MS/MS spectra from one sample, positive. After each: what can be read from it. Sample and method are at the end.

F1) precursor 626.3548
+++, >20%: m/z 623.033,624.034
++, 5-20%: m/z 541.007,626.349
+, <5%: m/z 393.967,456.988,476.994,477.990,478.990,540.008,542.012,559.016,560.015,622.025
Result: Tentative composition C30H53NNaO11+. Another ion of the same compound would help confirm this. Some main peaks are unassigned, so the spectrum may be mixed. Retention time: 2.9 min.

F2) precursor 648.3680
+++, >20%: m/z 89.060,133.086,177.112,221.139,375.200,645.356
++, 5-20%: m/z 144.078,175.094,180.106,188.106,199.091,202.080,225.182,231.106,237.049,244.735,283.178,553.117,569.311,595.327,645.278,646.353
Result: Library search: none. Formula: undetermined. Small ions: 133.086 C6H13O3+, 89.060 C4H9O2+. Commonly read as 133.086 (polyethylene glycol unit), 89.060 (polyethylene glycol unit), though other structures fit. Retention time: 2.9 min.

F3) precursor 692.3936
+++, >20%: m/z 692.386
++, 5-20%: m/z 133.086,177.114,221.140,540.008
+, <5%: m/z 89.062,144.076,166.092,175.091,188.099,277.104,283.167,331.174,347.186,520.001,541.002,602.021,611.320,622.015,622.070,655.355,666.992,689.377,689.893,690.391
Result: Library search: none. Formula: undetermined. Small ions: 144.076 C5H10N3O2+, 133.086 C6H13O3+. Commonly read as 133.086 (polyethylene glycol unit), though other structures fit. Retention time: 3.0 min.

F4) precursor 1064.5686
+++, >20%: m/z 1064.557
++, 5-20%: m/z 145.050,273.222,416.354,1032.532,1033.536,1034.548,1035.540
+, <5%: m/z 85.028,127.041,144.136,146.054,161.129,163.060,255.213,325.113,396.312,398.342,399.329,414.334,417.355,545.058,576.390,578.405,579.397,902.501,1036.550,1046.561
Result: Tentative composition C51H84NO22+. What was isolated is the M+2 isotope of that ion. Estimated probability 0.56. Retention time: 2.7 min.

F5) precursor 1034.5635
+++, >20%: m/z 145.049 [C6H9O4+],163.061 [C6H11O5+],255.211 [C19H27+],273.221 [C19H29O+],398.341 [C27H44NO+],416.352 [C27H46NO2+],417.355,578.405 [C33H56NO7+]
++, 5-20%: m/z 295.103 [C11H19O9+],325.113 [C12H21O10+],435.274 [C25H39O6+],579.408,1016.540 [C50H82NO20+ (loss of H2O)]
Result: [M+H]+ of C50H83NO21; probably Tomatine, CC1CCC2(NC1)OC1CC3C4CCC5CC(OC6OC(CO)C(OC7OC(CO)C(O)C(OC8OCC(O)C(O)C8O)C7OC7OC(CO)C(O)C(O)C7O)C(O)C6O)CCC5(C)C4CCC3(C)C1C2C or a near isomer. Estimated probability 0.89. Retention time: 2.8 min.
Candidates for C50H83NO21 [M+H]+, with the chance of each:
Tomatine, CC1CCC2(NC1)OC1CC3C4CCC5CC(OC6OC(CO)C(OC7OC(CO)C(O)C(OC8OCC(O)C(O)C8O)C7OC7OC(CO)C(O)C(O)C7O)C(O)C6O)CCC5(C)C4CCC3(C)C1C2C (0.89)
CC1CCC2(NC1)OC1CC3C4CCC5CC(OC6OC(CO)C(OC7OC(CO)C(OC8OCC(O)C(O)C8O)C(O)C7OC7OC(CO)C(O)C(O)C7O)C(O)C6O)CCC5(C)C4CCC3(C)C1C2C (0.04)
none of these (0.07)

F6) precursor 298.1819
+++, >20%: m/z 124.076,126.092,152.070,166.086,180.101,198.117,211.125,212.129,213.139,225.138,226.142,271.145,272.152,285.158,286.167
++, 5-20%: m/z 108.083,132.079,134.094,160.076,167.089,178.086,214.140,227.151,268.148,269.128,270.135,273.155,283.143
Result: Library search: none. Formula: undetermined. Small ions: 152.070 C8H10NO2+, 126.092 C7H12NO+. Retention time: 3.0 min.

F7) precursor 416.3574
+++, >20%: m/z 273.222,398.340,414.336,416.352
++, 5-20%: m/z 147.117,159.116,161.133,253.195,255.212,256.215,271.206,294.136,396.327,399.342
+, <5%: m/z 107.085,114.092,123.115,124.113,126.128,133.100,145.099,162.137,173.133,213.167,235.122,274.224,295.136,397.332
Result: The ion is C27H46NO2+. Retention time: 2.7 min.

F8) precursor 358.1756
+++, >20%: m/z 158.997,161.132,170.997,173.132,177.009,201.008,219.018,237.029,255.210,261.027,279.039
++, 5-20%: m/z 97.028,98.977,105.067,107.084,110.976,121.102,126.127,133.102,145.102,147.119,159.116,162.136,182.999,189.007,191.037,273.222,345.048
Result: Reads as calcium adduct ion (CaC10H30N4O7+). Estimated probability 0.55. Retention time: 2.8 min.

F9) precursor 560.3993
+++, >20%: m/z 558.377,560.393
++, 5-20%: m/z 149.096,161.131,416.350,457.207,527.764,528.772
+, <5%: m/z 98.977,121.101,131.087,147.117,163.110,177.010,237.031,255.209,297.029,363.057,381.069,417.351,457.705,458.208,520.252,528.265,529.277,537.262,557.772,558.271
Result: Tentative composition C33H54NO6+. Another ion of the same compound would help confirm this. Retention time: 2.8 min.

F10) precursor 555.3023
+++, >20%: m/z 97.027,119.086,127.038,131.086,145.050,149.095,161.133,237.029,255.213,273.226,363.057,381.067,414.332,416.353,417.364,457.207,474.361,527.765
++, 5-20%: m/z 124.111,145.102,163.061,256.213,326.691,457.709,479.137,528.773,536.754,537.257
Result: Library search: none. Formula: undetermined. Small ions: 161.133 C12H17+, 145.050 C6H9O4+, 131.086 C10H11+, 119.086 C9H11+. Retention time: 2.8 min.

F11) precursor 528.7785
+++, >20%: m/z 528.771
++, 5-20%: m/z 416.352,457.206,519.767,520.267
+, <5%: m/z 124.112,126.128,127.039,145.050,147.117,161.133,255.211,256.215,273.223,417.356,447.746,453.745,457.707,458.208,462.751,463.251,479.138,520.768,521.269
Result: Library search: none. Formula: undetermined. Small ions: 147.117 C11H15+, 145.050 C6H9O4+, 127.039 C6H7O3+, 126.128 C8H16N+, 124.112 C8H14N+. Retention time: 2.7 min.

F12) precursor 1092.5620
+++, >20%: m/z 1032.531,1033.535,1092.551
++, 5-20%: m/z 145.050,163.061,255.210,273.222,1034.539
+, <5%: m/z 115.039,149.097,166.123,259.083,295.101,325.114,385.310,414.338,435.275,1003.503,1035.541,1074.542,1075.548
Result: Tentative composition C52H86NO23+. Retention time: 2.7 min.

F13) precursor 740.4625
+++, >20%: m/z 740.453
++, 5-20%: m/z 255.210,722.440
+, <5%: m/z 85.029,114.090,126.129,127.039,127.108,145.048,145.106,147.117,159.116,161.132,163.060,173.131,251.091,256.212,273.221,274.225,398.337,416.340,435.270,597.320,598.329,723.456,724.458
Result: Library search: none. Formula: undetermined. Small ions: 161.132 C12H17+, 147.117 C11H15+, 127.039 C6H7O3+. Retention time: 2.9 min.

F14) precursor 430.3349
+++, >20%: m/z 128.071 [C6H10NO2+],430.330 [C27H44NO3+ precursor]
++, 5-20%: m/z 161.134,273.221 [C19H29O+]
+, <5%: m/z 100.076 [C5H10NO+],107.085 [C8H11+],129.078,131.087,135.115,136.122,140.109,145.099,147.114,148.120,156.101 [C8H14NO2+],158.117 [C8H16NO2+],159.117 [C12H15+],162.137,173.134,180.136,185.134,189.100,255.208,257.220,274.227,337.202,403.129,412.318
Result: Ion C27H44NO3+, likely [M+H]+ of C27H43NO3; structure open. This scan alone may not settle the call. Estimated probability 0.86. Retention time: 3.0 min.

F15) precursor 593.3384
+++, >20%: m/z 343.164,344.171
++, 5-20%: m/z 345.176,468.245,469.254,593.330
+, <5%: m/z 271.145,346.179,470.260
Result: Ion C33H45N4O6+, likely [M+H]+ of C33H44N4O6; structure open. Retention time: 2.9 min.

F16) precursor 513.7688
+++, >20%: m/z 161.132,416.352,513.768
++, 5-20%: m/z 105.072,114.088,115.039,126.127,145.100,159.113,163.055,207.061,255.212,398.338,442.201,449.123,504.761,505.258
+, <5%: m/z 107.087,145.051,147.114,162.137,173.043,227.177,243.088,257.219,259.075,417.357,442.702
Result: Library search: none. Formula: undetermined. Small ions: 161.132 C12H17+, 159.113 C7H15N2O2+, 145.051 C7H5N4+, 115.039 C5H7O3+. Retention time: 2.9 min.

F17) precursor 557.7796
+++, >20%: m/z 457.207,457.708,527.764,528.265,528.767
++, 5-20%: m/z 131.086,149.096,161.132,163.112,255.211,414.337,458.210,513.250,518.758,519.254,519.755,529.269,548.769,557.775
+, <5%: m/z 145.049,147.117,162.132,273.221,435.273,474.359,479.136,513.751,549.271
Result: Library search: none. Formula: undetermined. Losses from the precursor: CH2O to 527.764. Small ions: 163.112 C11H15O+, 161.132 C12H17+, 149.096 C10H13O+, 131.086 C10H11+. Retention time: 2.7 min.

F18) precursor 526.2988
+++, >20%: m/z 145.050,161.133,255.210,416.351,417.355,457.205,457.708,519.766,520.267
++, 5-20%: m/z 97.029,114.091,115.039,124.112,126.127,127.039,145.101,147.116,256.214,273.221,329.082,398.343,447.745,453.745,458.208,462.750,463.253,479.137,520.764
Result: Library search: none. Formula: undetermined. Small ions: 161.133 C12H17+, 145.101 C11H13+, 145.050 C6H9O4+, 127.039 C6H7O3+, 126.127 C8H16N+, 124.112 C8H14N+, 115.039 C5H7O3+, 114.091 C6H12NO+, 97.029 C5H5O2+. Retention time: 2.8 min.

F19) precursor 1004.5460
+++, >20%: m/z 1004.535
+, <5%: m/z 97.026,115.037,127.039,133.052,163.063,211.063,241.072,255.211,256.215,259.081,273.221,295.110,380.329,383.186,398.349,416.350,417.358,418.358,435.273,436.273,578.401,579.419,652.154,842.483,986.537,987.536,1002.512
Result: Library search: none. Formula: undetermined. Losses from the precursor: C6H10O5 to 842.483. Small ions: 127.039 C6H7O3+. Retention time: 2.9 min.

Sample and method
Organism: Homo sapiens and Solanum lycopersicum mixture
Acquired on: maXis
Extract: 70/30 methanol/water, SPE Oasis HLB
Material: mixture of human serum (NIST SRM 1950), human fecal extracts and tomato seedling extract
Serum percent: 20
Data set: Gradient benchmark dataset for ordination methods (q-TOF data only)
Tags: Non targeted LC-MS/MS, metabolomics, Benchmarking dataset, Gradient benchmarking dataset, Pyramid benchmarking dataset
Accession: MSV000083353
